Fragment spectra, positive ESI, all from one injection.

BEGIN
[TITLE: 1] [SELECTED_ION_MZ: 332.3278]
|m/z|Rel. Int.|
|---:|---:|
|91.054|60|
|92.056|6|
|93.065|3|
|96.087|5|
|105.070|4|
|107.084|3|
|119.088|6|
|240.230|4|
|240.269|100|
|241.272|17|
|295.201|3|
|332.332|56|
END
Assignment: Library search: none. Tentative formulas, best first: C23H42N+, score 0.60. If C23H42N+: assigned ions: 240.269 C16H34N+, 91.054 C7H7+. RT 431 s.

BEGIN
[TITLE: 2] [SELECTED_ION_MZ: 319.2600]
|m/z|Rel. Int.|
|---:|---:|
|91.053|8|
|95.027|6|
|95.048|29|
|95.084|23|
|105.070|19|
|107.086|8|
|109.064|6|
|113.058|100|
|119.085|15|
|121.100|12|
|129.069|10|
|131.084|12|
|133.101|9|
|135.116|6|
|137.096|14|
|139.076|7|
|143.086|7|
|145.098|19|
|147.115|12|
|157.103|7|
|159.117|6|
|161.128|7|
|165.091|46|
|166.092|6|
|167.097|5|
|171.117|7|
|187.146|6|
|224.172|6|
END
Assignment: Ion C21H35O2+, likely [M+H]+ of C21H34O2; structure open. Some main peaks are unassigned, so the spectrum may be mixed. RT 441 s.

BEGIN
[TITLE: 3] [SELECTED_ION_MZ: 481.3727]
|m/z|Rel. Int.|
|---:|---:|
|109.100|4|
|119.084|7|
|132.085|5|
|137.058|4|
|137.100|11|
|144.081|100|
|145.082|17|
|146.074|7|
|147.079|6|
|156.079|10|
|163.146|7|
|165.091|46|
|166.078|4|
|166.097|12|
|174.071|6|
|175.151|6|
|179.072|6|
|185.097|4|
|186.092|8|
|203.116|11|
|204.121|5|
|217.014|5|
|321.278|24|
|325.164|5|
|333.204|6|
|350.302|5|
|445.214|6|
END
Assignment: Best ion formula, uncertain: C31H49N2O2+. This scan alone may not settle the call. RT 446 s.
Fragment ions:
321.278 = C21H37O2+
165.091 = C10H13O2+
147.079 = C10H11O+
144.081 = C10H10N+
137.058 = C8H9O2+
109.100 = C8H13+

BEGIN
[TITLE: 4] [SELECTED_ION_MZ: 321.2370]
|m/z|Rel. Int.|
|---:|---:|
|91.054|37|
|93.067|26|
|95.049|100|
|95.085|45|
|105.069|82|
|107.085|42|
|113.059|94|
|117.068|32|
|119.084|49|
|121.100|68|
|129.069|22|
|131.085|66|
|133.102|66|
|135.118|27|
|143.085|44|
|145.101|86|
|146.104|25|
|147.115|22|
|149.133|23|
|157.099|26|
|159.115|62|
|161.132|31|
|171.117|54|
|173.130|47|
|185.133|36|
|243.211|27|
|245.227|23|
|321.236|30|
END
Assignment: [M+Na]+ of C18H34O3; best candidate, uncertain: 10-Oxooctadecanoic acid, CCCCCCCCC(=O)CCCCCCCCC(=O)O. This ion alone may not settle the call. RT 449 s.
Fragment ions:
321.236 = C18H34NaO3+ (precursor)
243.211 = C18H27+
161.132 = C12H17+
159.115 = C12H15+
149.133 = C11H17+
145.101 = C11H13+
133.102 = C10H13+
131.085 = C10H11+
121.100 = C9H13+
113.059 = C6H9O2+
107.085 = C8H11+
105.069 = C8H9+
95.085 = C7H11+
95.049 = C6H7O+
91.054 = C7H7+

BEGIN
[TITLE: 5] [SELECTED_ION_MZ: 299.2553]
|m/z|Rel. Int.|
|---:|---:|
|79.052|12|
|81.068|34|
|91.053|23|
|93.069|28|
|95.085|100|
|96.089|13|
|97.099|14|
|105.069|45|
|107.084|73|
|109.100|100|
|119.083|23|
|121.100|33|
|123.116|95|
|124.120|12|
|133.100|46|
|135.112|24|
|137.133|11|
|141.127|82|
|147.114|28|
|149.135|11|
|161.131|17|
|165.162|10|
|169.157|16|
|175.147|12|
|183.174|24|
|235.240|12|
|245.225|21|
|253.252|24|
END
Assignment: Ion C18H35O3+, likely [M+H]+ of C18H34O3; structure open. RT 451 s.
Chance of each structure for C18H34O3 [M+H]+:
10-Oxooctadecanoic acid, CCCCCCCCC(=O)CCCCCCCCC(=O)O 40%
other 60%
Fragment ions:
253.252 = C17H33O+
245.225 = C18H29+
235.240 = C17H31+
183.174 = C12H23O+
169.157 = C11H21O+
165.162 = C12H21+
161.131 = C12H17+
141.127 = C9H17O+
137.133 = C10H17+
123.116 = C9H15+
121.100 = C9H13+
107.084 = C8H11+
105.069 = C8H9+
95.085 = C7H11+
93.069 = C7H9+
91.053 = C7H7+

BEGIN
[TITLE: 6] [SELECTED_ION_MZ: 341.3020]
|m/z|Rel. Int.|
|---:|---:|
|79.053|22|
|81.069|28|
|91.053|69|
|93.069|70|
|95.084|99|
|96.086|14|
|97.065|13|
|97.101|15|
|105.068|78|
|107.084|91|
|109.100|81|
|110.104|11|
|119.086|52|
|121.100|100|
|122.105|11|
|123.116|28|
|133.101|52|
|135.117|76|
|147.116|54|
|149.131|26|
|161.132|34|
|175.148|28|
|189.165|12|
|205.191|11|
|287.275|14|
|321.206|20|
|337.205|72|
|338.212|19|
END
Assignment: Best ion formula, uncertain: C21H41O3+. RT 453 s.
Chance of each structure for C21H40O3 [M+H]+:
CCCCCC(O)CCC1C2CCC(O2)C1CCCCCCCO 10%
CCCCCC(O)CCC1C2CC(CO2)C1CCCCCCCO 10%
other 80%
Fragment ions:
175.148 = C13H19+
161.132 = C12H17+
149.131 = C11H17+
147.116 = C11H15+
133.101 = C10H13+
123.116 = C9H15+
121.100 = C9H13+
119.086 = C9H11+
107.084 = C8H11+
97.101 = C7H13+
97.065 = C6H9O+
93.069 = C7H9+
91.053 = C7H7+
81.069 = C6H9+

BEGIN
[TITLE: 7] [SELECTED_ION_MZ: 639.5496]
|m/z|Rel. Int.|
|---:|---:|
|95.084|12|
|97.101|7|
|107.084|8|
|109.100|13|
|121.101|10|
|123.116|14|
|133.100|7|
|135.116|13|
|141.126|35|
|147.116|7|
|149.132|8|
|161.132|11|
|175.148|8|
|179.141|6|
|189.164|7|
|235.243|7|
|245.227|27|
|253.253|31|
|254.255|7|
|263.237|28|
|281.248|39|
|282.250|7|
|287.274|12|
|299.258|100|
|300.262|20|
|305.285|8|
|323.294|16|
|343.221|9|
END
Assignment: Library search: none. Tentative formulas, best first: C39H75O6+, score 0.74. Top candidate: [M+H]+ of C39H74O6. If C39H75O6+: peaks explained: 323.294 C21H39O2+, 299.258 C18H35O3+, 287.274 C21H35+, 281.248 C18H33O2+, 263.237 C18H31O+, 245.227 C18H29+, 189.164 C14H21+, 175.148 C13H19+, 161.132 C12H17+, 149.132 C11H17+, 147.116 C11H15+, 141.126 C9H17O+, 135.116 C10H15+, 133.100 C10H13+, 123.116 C9H15+, 121.101 C9H13+, 109.100 C8H13+, 97.101 C7H13+. RT 453 s.

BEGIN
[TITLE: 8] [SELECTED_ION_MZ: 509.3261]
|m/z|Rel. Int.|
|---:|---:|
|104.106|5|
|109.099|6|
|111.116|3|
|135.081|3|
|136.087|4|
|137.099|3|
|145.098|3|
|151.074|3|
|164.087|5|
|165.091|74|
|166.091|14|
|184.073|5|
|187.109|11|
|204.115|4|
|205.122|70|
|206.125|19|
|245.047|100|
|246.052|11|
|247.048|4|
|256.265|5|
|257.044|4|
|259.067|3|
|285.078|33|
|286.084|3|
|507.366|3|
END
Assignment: Ion C29H49O5S+, likely [M+H]+ of C29H48O5S; structure open. RT 469 s.
Chance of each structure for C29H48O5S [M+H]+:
Cc1c(C)c2c(c(C)c1OS(=O)(=O)O)CCC(C)(C=CCC(C)CCCC(C)CCCC(C)C)O2 (in silico) 10%
other 90%
Fragment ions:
285.078 = C13H17O5S+
245.047 = C10H13O5S+
205.122 = C13H17O2+
165.091 = C10H13O2+

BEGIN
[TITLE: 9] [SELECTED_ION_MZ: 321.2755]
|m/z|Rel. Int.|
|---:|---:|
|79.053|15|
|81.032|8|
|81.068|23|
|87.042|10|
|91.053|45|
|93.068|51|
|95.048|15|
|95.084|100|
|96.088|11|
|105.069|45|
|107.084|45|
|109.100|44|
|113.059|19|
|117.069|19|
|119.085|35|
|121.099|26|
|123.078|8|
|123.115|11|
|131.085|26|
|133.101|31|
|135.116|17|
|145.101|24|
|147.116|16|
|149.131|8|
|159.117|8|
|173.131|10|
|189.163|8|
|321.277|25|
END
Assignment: Ion formula C21H37O2+; adduct and structure open. This scan alone may not settle the call. RT 475 s.
Chance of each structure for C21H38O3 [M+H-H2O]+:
1,2-dihydroxyhenicosa-12,15-dien-4-one, CCCCCC=CCC=CCCCCCCCC(=O)CC(O)CO 8%
other 92%
Fragment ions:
321.277 = C21H37O2+ (precursor)
189.163 = C14H21+
173.131 = C13H17+
159.117 = C12H15+
147.116 = C11H15+
145.101 = C11H13+
135.116 = C10H15+
133.101 = C10H13+
131.085 = C10H11+
119.085 = C9H11+
117.069 = C9H9+
113.059 = C6H9O2+
109.100 = C8H13+
107.084 = C8H11+
105.069 = C8H9+
95.048 = C6H7O+
91.053 = C7H7+

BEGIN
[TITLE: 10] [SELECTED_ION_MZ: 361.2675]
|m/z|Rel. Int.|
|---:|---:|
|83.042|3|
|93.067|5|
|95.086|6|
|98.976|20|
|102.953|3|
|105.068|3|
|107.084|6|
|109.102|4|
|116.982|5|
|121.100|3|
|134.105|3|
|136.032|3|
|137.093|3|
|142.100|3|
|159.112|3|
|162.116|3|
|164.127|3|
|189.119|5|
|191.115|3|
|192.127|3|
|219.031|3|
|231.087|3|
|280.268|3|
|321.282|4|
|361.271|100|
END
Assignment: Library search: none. Formula: undetermined. Small ions: 164.127 C7H18NO3+, 95.086 C7H11+. RT 475 s.

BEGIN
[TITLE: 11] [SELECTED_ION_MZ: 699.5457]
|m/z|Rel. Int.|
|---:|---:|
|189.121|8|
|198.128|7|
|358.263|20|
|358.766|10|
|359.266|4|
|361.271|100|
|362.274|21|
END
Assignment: Best ion formula, uncertain: C42H76NaO6+. RT 477 s.

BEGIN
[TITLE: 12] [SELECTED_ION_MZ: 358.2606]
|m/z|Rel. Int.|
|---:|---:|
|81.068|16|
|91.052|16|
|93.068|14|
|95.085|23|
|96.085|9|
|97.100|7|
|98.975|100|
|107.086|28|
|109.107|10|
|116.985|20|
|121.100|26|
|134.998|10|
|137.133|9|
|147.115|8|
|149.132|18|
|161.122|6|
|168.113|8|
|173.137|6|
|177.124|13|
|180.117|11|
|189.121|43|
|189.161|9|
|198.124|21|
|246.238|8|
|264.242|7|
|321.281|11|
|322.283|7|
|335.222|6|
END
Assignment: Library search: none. Formula: undetermined. Small ions: 149.132 C11H17+, 137.133 C10H17+, 107.086 C8H11+, 95.085 C7H11+. RT 477 s.

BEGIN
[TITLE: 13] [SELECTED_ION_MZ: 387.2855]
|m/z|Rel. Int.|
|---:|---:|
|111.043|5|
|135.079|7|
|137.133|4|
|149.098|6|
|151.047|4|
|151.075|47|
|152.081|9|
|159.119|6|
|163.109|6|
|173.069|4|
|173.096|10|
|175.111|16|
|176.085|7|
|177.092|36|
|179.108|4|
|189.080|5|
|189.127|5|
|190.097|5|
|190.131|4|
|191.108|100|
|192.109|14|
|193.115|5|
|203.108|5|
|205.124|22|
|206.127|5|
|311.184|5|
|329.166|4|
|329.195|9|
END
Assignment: Best ion formula, uncertain: C25H39O3+. This scan alone may not settle the call. RT 484 s.

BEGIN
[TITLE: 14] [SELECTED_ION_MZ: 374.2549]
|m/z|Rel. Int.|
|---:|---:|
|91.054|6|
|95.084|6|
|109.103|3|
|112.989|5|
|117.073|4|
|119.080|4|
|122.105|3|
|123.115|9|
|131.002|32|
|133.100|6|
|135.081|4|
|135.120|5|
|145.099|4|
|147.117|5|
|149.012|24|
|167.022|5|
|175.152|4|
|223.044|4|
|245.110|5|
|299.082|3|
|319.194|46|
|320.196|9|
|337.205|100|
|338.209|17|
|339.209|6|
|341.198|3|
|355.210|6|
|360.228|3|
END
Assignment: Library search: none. Formula: undetermined. Small ions: 147.117 C11H15+, 91.054 C7H7+. RT 488 s.

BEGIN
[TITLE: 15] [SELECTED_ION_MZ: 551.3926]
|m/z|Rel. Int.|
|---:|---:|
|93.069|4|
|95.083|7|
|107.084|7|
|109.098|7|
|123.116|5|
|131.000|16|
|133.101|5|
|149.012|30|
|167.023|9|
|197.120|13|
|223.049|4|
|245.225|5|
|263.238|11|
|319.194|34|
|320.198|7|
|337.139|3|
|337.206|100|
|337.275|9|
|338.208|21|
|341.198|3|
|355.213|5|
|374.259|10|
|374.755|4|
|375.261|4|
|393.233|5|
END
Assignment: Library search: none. Formula: undetermined. Small ions: 133.101 C10H13+, 123.116 C9H15+. RT 488 s.

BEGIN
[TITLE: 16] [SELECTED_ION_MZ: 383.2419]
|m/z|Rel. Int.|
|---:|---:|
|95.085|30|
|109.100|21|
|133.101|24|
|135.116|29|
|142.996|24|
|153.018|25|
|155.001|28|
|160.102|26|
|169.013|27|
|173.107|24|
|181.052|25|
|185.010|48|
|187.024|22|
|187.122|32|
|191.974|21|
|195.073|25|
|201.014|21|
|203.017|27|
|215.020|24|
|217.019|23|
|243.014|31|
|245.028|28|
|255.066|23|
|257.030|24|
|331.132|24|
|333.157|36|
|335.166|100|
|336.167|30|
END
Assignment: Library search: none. Formula: undetermined. Small ions: 173.107 C11H13N2+, 135.116 C10H15+, 133.101 C10H13+, 95.085 C7H11+. RT 488 s.

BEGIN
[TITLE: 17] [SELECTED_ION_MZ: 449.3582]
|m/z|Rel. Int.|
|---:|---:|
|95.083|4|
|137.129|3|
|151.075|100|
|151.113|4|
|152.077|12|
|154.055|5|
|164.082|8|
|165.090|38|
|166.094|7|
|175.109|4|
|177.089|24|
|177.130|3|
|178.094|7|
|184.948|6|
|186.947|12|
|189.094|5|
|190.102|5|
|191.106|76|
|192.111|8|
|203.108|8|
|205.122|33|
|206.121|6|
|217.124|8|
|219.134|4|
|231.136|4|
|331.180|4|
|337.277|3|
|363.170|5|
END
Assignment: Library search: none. Tentative formulas, best first: C28H49O4+, score 0.70. Top candidate: [M+H]+ of C28H48O4. If C28H49O4+: main product ions: 231.136 C15H19O2+, 205.122 C13H17O2+, 191.106 C12H15O2+, 165.090 C10H13O2+, 151.075 C9H11O2+. RT 491 s.

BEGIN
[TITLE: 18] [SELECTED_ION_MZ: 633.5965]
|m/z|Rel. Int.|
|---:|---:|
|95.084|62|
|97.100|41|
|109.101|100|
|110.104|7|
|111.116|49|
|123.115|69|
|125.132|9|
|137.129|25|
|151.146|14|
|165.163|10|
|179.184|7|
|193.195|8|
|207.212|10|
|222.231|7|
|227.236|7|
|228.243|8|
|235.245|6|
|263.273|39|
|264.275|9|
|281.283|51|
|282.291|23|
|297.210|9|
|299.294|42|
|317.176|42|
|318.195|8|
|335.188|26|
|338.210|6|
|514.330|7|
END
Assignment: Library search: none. Formula: undetermined. Small ions: 165.163 C12H21+, 125.132 C9H17+, 111.116 C8H15+, 109.101 C8H13+, 97.100 C7H13+. RT 498 s.

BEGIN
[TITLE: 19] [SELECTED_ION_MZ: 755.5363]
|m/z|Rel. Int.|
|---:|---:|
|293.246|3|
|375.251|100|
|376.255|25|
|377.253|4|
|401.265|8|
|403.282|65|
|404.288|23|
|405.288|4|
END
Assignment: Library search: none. Tentative formulas, best first: C41H75N2O10+, score 0.11. RT 513 s.

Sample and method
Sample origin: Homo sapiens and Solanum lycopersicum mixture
Mass spectrometer: maXis
Preparation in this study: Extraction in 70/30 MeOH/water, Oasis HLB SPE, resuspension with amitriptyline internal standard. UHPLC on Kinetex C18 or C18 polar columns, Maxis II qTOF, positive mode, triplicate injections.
Serum percent: 25
Material: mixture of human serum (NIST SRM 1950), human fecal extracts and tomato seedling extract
Extract: 70/30 methanol/water, SPE Oasis HLB
Dataset: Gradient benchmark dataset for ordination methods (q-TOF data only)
